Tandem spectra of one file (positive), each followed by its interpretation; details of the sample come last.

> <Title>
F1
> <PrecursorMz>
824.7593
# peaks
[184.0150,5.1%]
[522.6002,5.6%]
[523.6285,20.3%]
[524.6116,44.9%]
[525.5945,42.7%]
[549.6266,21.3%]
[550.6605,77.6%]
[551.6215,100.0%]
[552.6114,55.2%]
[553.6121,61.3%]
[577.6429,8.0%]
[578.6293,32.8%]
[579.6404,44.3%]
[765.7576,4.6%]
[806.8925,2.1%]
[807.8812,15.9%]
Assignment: Tentative composition C51H100NO6+. What was isolated is the M+2 isotope of that ion. Eluted at 70.8 min.

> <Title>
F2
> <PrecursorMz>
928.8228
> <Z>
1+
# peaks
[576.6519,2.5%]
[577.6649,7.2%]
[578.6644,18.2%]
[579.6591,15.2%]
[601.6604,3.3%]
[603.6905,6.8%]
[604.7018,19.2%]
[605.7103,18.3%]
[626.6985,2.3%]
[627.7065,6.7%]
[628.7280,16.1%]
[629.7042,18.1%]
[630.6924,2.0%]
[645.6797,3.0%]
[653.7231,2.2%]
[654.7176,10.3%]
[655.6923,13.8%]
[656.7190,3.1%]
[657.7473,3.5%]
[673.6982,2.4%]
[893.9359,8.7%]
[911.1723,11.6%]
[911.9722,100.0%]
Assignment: Tentative composition C59H108NO6+. What was isolated is the M+2 isotope of that ion. Eluted at 71.3 min.

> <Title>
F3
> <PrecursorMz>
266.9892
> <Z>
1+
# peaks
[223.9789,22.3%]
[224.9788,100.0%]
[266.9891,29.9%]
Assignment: Likely inorganic or metal-containing ion. (p = 0.80). Eluted at 71.3 min.

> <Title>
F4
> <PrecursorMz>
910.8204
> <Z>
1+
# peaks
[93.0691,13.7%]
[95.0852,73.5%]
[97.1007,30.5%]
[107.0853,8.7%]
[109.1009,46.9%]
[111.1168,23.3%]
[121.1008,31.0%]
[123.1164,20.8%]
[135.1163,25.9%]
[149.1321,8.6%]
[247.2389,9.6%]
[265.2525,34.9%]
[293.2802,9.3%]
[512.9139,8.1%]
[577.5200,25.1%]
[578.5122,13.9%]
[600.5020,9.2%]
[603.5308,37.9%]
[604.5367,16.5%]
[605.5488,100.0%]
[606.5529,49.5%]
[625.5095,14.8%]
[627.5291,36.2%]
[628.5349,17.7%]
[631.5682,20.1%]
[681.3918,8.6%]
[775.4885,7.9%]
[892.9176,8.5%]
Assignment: Tentative composition C59H108NO5+. Another ion of the same compound would help confirm this. (p = 0.52). Eluted at 72.1 min.
Peak formulas, by exact mass: m/z 93.0691 C7H9+; m/z 95.0852 C7H11+; m/z 97.1007 C7H13+; m/z 107.0853 C8H11+; m/z 109.1009 C8H13+; m/z 111.1168 C8H15+; m/z 121.1008 C9H13+; m/z 123.1164 C9H15+; m/z 135.1163 C10H15+; m/z 149.1321 C11H17+; m/z 265.2525 C18H33O+; m/z 577.5200 C37H69O4+; m/z 578.5122 C36H68NO4+; m/z 605.5488 C39H73O4+; m/z 631.5682 C41H75O4+

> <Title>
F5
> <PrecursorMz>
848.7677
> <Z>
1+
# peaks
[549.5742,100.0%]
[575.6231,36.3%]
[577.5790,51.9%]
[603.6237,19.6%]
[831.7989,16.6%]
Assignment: Tentative composition C53H102NO6+. Eluted at 70.7 min.

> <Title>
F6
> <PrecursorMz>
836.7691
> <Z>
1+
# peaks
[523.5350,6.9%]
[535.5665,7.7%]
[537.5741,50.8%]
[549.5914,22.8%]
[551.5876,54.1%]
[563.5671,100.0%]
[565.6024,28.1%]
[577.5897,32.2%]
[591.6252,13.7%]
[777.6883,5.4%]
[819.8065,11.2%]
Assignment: Composition C52H102NO6+; not identified further. A better scan would help confirm this. Eluted at 71.1 min.

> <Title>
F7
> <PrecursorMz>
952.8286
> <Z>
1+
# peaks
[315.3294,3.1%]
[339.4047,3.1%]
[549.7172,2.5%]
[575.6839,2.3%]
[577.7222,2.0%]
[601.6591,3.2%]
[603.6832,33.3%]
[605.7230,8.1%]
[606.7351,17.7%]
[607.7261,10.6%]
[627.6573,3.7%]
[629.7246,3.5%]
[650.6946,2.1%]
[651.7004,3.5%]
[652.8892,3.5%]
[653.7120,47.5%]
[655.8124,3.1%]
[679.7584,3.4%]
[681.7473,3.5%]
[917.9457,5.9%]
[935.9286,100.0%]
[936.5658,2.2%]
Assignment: Tentative composition C61H110NO6+. A better scan would help confirm this. Eluted at 71.3 min.

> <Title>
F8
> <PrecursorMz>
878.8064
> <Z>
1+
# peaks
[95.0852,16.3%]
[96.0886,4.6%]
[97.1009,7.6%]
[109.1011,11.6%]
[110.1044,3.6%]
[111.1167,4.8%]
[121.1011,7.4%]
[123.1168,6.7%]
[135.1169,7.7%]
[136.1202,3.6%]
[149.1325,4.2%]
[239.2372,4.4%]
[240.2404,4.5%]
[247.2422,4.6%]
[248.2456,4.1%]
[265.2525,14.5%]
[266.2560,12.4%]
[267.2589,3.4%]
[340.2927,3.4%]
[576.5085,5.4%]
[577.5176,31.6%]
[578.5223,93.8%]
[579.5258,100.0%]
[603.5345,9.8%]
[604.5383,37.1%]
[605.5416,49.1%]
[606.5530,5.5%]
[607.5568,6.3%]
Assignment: Composition C55H106NO6+; not identified further. What was isolated is the M+2 isotope of that ion. Eluted at 71.5 min.

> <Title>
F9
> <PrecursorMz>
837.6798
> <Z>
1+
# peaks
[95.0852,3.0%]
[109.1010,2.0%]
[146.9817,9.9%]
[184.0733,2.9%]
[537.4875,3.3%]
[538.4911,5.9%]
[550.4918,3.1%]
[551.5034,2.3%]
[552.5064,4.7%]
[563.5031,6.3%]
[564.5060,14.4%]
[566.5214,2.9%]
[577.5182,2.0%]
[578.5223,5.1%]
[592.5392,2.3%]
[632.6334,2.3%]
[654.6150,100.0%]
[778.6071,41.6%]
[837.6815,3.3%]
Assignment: Probably SM 42:1;O2, C47H95N2O6P, as [M+Na]+. (p = 0.83). Eluted at 71.0 min.
Peak formulas, by exact mass: m/z 146.9817 C2H5NaO4P+; m/z 778.6071 C44H86NNaO6P+ (C3H9N lost); m/z 837.6815 precursor

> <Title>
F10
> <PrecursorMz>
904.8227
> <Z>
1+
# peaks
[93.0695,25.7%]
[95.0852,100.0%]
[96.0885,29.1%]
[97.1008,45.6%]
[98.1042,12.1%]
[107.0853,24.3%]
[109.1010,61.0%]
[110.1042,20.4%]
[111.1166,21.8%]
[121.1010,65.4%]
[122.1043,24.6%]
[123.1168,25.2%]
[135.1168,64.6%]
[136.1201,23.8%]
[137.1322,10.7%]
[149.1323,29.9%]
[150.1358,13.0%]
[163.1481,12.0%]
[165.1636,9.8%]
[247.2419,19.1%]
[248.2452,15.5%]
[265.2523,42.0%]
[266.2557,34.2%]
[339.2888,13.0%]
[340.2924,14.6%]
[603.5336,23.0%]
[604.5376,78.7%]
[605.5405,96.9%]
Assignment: Tentative composition C57H108NO6+. Eluted at 71.5 min.

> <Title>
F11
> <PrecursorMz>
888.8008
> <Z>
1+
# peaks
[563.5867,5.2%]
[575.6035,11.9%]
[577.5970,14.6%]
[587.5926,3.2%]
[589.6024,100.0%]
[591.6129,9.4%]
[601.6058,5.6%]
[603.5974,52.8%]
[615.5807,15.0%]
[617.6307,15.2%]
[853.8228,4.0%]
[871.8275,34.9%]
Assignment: Composition C56H106NO6+; not identified further. A better scan would help confirm this. Eluted at 71.2 min.

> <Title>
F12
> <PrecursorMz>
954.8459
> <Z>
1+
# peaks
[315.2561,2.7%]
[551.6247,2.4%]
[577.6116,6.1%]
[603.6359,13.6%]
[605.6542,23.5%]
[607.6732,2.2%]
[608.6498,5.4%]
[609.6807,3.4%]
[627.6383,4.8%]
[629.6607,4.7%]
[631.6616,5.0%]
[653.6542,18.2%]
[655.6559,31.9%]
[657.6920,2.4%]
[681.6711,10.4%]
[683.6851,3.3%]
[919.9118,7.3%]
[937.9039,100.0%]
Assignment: Composition C61H112NO6+; not identified further. A better scan would help confirm this. Much of the strong signal is not assigned to this ion. Eluted at 71.9 min.

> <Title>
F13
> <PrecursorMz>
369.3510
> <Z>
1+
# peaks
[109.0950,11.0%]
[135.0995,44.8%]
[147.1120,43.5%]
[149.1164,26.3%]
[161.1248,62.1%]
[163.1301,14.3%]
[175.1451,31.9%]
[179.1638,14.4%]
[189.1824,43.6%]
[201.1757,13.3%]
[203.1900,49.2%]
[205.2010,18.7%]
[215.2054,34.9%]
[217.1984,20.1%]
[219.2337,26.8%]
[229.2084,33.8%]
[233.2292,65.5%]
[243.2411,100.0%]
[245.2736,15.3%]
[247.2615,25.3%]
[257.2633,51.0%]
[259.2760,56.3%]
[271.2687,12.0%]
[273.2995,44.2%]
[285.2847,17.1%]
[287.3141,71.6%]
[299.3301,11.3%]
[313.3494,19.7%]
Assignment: Composition C27H45+; not identified further. A better scan would help confirm this. Much of the strong signal is not assigned to this ion. Eluted at 71.7 min.

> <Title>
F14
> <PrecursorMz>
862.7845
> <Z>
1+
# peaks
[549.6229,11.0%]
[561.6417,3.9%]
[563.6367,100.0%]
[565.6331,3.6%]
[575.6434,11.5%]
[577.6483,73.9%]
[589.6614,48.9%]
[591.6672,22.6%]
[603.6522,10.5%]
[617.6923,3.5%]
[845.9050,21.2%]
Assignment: Tentative composition C54H104NO6+. A better scan would help confirm this. (p = 0.77). Eluted at 71.1 min.
Peak formulas, by exact mass: m/z 589.6614 C42H85+

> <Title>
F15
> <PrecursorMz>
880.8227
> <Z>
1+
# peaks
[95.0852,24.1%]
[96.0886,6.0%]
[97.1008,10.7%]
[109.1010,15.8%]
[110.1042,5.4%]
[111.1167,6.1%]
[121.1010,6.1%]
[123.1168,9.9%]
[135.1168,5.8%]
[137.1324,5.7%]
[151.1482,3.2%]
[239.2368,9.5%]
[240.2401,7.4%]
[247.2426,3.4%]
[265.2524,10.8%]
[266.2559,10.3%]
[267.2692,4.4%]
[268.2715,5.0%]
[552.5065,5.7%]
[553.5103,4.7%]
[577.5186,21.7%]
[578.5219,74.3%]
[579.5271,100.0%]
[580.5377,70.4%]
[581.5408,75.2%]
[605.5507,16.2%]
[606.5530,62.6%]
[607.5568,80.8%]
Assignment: Composition C55H108NO6+; not identified further. What was isolated is the M+2 isotope of that ion. Eluted at 72.1 min.

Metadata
Organism: Homo sapiens
Acquired on: LTQ Orbitrap Velos
Study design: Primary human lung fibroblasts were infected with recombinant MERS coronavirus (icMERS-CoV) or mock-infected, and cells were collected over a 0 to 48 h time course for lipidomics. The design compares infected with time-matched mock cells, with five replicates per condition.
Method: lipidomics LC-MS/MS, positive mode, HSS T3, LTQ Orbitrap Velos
Treatment: icMERS-CoV infection
Material: primary lung fibroblasts
Time: 48 h
Title: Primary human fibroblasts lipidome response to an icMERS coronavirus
